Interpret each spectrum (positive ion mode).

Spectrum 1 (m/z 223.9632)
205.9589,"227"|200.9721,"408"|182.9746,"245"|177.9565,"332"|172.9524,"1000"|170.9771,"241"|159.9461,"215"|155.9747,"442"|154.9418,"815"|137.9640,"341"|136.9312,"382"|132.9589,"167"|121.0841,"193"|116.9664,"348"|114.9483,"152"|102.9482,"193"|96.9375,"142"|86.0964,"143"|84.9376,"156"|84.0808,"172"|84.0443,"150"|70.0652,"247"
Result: Reads as inorganic or metal-containing ion. Estimated probability 0.80. RT = 51 s

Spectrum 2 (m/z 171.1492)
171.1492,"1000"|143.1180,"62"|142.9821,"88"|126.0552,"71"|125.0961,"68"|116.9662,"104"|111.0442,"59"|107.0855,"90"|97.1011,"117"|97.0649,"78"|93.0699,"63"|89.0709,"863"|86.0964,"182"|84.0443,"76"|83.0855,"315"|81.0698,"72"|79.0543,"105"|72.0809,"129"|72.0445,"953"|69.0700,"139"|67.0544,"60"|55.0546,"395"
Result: Likely formula C9H18N2O ([M+H]+, ion C9H19N2O+). Estimated probability 0.89. RT = 41 s.
Possible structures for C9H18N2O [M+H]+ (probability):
  3-Cyclohexyl-1,1-dimethylurea, CN(C)C(=O)NC1CCCCC1 0.22
  something else 0.78
Peaks:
  m/z 55.0546 C4H7+
  m/z 67.0544 C5H7+
  m/z 69.0700 C5H9+
  m/z 72.0445 C3H6NO+ (loss of C6H13N)
  m/z 72.0809 C4H10N+ (loss of C5H9NO)
  m/z 79.0543 C6H7+ (loss of C3H12N2O)
  m/z 81.0698 C6H9+ (loss of C3H10N2O)
  m/z 83.0855 C6H11+ (loss of C3H8N2O)
  m/z 84.0443 C4H6NO+ (loss of C5H13N)
  m/z 86.0964 C5H12N+ (loss of C4H7NO)
  m/z 89.0709 C3H9N2O+ (loss of C6H10)
  m/z 93.0699 C7H9+ (loss of C2H10N2O)
  m/z 97.0649 C6H9O+ (loss of C3H10N2)
  m/z 97.1011 C7H13+ (loss of C2H6N2O)
  m/z 107.0855 C8H11+ (loss of CH8N2O)
  m/z 125.0961 C8H13O+ (loss of CH6N2)
  m/z 143.1180 C7H15N2O+ (loss of C2H4)
  m/z 171.1492 C9H19N2O+ (precursor)

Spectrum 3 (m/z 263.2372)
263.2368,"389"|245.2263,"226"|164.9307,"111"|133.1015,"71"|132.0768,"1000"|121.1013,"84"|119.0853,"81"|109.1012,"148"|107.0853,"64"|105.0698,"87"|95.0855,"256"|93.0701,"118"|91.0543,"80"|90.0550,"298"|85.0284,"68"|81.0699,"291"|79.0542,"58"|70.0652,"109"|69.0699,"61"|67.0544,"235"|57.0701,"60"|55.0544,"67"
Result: Precursor loses H2O to 245.2263. Low-mass fragments fit 133.1015 C10H13+, 121.1013 C9H13+, 119.0853 C9H11+, 109.1012 C8H13+, 107.0853 C8H11+, 105.0698 C8H9+, 95.0855 C7H11+, 93.0701 C7H9+, 91.0543 C7H7+, 81.0699 C6H9+, 79.0542 C6H7+, 69.0699 C5H9+, 67.0544 C5H7+, 57.0701 C4H9+, 55.0544 C4H7+. RT = 45 s

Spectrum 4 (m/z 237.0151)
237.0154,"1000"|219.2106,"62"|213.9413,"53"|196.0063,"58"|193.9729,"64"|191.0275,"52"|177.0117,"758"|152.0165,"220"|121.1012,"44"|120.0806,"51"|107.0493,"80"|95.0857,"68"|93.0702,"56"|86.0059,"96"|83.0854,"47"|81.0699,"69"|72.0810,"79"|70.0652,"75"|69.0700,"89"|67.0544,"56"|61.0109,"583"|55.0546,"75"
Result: Tentatively 2-(4,5-dihydro-1,3-thiazol-2-yl)-1,3-benzothiazol-6-ol, Oc1ccc2nc(C3=NCCS3)sc2c1 (C10H8N2OS2, [M+H]+). Likely class: Benzothiazoles. Estimated probability 0.50. RT = 50 s.
Possible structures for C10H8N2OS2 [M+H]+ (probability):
  2-(4,5-dihydro-1,3-thiazol-2-yl)-1,3-benzothiazol-6-ol, Oc1ccc2nc(C3=NCCS3)sc2c1 0.50
  2-(4,5-dihydro-1,3-thiazol-2-yl)-1,2-benzothiazol-3-one, O=c1c2ccccc2sn1C1=NCCS1 0.04
  2-(4,5-dihydro-1,3-thiazol-2-yl)-1,3-benzothiazol-4-ol, Oc1cccc2sc(C3=NCCS3)nc12 0.04
  something else 0.42
Peaks:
  m/z 61.0109 C2H5S+
  m/z 86.0059 C3H4NS+
  m/z 107.0493 C7H7O+
  m/z 152.0165 C7H6NOS+ (loss of C3H3NS)
  m/z 177.0117 C8H5N2OS+ (loss of C2H4S)
  m/z 191.0275 C9H7N2OS+ (loss of CH2S)
  m/z 237.0154 C10H9N2OS2+ (precursor)

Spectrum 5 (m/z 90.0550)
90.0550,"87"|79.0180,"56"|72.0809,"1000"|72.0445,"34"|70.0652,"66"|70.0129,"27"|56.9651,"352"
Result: The ion is C3H8NO2+. Possibly formed in the source. Much of the strong signal is not assigned to this ion. RT = 42 s

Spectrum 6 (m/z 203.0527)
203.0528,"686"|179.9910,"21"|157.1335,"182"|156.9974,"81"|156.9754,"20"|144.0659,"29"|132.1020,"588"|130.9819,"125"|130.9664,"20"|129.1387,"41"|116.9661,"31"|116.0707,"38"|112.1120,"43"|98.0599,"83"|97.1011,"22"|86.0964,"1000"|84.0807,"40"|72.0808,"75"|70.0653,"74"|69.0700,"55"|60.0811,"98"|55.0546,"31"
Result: Low-mass fragments fit 98.0599 C5H8NO+. RT = 42 s

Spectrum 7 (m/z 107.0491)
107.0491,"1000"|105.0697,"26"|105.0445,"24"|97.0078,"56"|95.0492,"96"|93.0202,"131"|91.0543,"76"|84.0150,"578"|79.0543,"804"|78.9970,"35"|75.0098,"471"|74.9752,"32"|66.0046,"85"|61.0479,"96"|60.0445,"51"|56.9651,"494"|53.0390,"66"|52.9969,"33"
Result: The ion is C7H7O+. RT = 42 s

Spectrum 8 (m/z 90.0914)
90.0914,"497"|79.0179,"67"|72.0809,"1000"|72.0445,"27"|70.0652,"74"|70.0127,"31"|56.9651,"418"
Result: [M+H]+ of C4H11NO; a weak lead is Dimethylethanolamine, CN(C)CCO or something close to it. Likely class: Organonitrogen compounds. Estimated probability 0.51. RT = 42 s.
Possible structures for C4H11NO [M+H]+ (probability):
  Dimethylethanolamine, CN(C)CCO 0.49
  something else 0.51
Peaks:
  m/z 72.0809 C4H10N+ (loss of H2O)
  m/z 90.0914 C4H12NO+ (precursor)

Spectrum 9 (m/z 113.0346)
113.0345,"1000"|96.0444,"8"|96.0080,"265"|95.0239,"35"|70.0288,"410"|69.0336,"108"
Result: [M+H]+ of C4H4N2O2; a weak lead is Uracil, O=c1cc[nH]c(=O)[nH]1 or something close to it. Likely class: Diazines. Estimated probability 0.58. RT = 45 s.
Possible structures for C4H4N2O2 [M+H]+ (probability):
  Uracil, O=c1cc[nH]c(=O)[nH]1 0.44
  something else 0.56
Peaks:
  m/z 70.0288 C3H4NO+ (loss of HNCO)
  m/z 95.0239 C4H3N2O+ (loss of H2O)
  m/z 96.0080 C4H2NO2+ (loss of NH3)
  m/z 113.0345 C4H5N2O2+ (precursor)

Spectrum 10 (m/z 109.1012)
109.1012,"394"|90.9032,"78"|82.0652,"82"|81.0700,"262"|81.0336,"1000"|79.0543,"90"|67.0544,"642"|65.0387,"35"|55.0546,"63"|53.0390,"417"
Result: The ion is C8H13+. Estimated probability 1.00. RT = 44 s.
Peaks:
  m/z 53.0390 C4H5+ (loss of C4H8)
  m/z 55.0546 C4H7+ (loss of C4H6)
  m/z 67.0544 C5H7+ (loss of C3H6)
  m/z 79.0543 C6H7+ (loss of C2H6)
  m/z 81.0700 C6H9+ (loss of C2H4)
  m/z 109.1012 C8H13+ (precursor)

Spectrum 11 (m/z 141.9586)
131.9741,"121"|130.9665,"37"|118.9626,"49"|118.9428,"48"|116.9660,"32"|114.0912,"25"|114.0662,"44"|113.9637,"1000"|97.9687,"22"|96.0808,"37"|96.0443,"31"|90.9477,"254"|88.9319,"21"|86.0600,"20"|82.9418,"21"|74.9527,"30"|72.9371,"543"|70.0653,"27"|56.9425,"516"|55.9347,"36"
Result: Reads as inorganic or metal-containing ion. Estimated probability 0.80. RT = 50 s

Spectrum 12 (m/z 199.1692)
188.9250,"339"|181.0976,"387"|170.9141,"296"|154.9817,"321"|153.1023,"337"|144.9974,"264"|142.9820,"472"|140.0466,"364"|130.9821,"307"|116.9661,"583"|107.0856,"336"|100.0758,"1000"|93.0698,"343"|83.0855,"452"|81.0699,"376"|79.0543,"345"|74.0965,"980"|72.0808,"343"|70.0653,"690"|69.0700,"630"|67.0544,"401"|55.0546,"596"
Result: Low-mass fragments fit 83.0855 C6H11+, 81.0699 C6H9+, 69.0700 C5H9+, 67.0544 C5H7+, 55.0546 C4H7+. RT = 51 s

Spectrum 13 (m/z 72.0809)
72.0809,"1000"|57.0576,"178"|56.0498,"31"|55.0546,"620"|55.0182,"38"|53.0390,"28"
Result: The ion is C4H10N+. Estimated probability 1.00. RT = 47 s.
Peaks:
  m/z 55.0546 C4H7+ (loss of NH3)
  m/z 56.0498 C3H6N+ (loss of CH4)
  m/z 72.0809 C4H10N+ (precursor)

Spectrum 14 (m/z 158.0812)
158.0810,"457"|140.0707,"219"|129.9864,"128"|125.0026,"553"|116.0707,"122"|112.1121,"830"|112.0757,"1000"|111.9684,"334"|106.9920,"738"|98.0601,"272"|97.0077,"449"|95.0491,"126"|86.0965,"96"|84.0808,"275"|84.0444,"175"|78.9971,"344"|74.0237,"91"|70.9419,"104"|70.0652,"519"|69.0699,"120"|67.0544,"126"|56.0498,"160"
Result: The ion is C7H12NO3+. RT = 46 s

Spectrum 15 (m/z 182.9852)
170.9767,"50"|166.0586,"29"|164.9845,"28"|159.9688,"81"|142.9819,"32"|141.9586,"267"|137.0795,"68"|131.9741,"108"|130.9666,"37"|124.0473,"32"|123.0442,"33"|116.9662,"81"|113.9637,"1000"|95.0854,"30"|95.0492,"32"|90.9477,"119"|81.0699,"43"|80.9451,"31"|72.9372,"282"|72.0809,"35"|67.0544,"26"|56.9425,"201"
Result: Reads as inorganic or metal-containing ion. Estimated probability 0.80. RT = 46 s

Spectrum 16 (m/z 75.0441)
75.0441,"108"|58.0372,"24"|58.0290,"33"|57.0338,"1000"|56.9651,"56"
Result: Likely formula C3H6O2 ([M+H]+, ion C3H7O2+). Estimated probability 0.98. RT = 42 s.
Possible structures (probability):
  propionate, CCC(=O)O as [M+H]+ 0.21
  Reuterin, O=CCCO as [M+H]+ 0.13
  Hydroxyacetone, CC(=O)CO as [M+H]+ 0.11
  Glycerol, OCC(O)CO as [M+H-H2O]+ 0.05
  something else 0.50
Peaks:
  m/z 57.0338 C3H5O+ (loss of H2O)
  m/z 75.0441 C3H7O2+ (precursor)

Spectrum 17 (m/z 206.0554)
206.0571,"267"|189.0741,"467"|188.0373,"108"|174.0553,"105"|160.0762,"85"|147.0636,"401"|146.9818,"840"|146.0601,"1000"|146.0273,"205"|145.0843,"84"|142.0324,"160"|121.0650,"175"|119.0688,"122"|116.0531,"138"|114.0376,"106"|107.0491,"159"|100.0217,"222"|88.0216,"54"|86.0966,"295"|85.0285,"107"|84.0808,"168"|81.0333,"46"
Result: The ion is C5H14NNaO4P+. Another ion of the same compound would help confirm this. RT = 43 s

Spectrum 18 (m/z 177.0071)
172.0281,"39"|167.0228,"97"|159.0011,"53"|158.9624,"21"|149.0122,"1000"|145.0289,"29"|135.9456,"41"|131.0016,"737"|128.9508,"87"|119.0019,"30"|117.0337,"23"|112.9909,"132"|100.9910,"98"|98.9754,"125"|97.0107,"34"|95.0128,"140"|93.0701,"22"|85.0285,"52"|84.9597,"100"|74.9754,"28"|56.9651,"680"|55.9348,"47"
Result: Probably not a sample metabolite as such: calcium adduct ion, CaC4H9O5+. Estimated probability 0.95. RT = 46 s

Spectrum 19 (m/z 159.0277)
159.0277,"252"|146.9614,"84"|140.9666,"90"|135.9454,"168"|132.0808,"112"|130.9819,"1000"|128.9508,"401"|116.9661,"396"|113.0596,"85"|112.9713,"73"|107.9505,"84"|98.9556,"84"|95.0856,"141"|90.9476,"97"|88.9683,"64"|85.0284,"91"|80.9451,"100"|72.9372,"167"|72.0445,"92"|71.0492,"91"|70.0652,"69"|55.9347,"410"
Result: Low-mass fragments fit 85.0284 C4H5O2+, 71.0492 C4H7O+. RT = 49 s

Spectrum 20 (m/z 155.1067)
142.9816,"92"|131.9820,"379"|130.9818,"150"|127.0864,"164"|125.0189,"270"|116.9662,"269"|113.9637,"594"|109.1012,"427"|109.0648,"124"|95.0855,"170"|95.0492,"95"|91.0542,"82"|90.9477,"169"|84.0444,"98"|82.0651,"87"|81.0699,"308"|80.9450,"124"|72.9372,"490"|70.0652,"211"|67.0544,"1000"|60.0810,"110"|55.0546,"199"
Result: Precursor loses CH2O2 to 109.1012, C2H6O to 109.0648, C2H4O2 to 95.0855. Low-mass fragments fit 127.0864 C6H11N2O+, 109.1012 C8H13+, 109.0648 C7H9O+, 95.0855 C7H11+, 95.0492 C6H7O+, 84.0444 C4H6NO+, 82.0651 C5H8N+, 81.0699 C6H9+, 67.0544 C5H7+, 60.0810 C3H10N+, 55.0546 C4H7+. RT = 45 s

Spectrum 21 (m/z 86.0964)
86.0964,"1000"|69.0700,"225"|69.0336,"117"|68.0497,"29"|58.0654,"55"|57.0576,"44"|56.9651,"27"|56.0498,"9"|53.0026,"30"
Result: Likely formula C5H11N ([M+H]+, ion C5H12N+). Estimated probability 0.80. RT = 42 s.
Possible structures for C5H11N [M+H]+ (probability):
  pentan-2-imine, CCCC(C)=N 0.11
  Piperidine, C1CCNCC1 0.10
  something else 0.79
Peaks:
  m/z 58.0654 C3H8N+ (loss of C2H4)
  m/z 69.0700 C5H9+ (loss of NH3)
  m/z 86.0964 C5H12N+ (precursor)

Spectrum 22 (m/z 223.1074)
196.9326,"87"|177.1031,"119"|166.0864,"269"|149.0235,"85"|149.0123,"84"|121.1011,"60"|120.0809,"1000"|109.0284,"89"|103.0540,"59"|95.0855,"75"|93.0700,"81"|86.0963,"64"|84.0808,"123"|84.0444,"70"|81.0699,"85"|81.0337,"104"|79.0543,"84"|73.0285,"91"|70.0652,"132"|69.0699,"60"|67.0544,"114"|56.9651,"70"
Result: Likely Glycyl-phenylalanine, NCC(=O)NC(Cc1ccccc1)C(=O)O or a close isomer (C11H14N2O3, [M+H]+). Likely class: Carboxylic acids and derivatives. Estimated probability 0.89. RT = 51 s.
Possible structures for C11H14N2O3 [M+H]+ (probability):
  Glycyl-phenylalanine, NCC(=O)NC(Cc1ccccc1)C(=O)O 0.89
  something else 0.11
Peaks:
  m/z 67.0544 C5H7+
  m/z 69.0699 C5H9+
  m/z 70.0652 C4H8N+
  m/z 73.0285 C3H5O2+
  m/z 79.0543 C6H7+
  m/z 81.0337 C5H5O+
  m/z 81.0699 C6H9+
  m/z 84.0444 C4H6NO+
  m/z 84.0808 C5H10N+
  m/z 86.0963 C5H12N+
  m/z 93.0700 C7H9+
  m/z 95.0855 C7H11+
  m/z 103.0540 C8H7+
  m/z 109.0284 C6H5O2+
  m/z 120.0809 C8H10N+
  m/z 121.1011 C9H13+
  m/z 149.0235 C8H5O3+ (loss of C3H10N2)
  m/z 166.0864 C9H12NO2+ (loss of C2H3NO)
  m/z 177.1031 C10H13N2O+ (loss of CH2O2)

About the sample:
Sample origin: Mus musculus
Acquired on: Q Exactive
Setting: 2.5 cm from anus
Method: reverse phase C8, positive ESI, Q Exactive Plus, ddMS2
Material: large intestine tissue
Treatment: uninfected control
Time: 12 days post infection
Health: healthy
Title: Mice GIMap Large-Intestine Positive
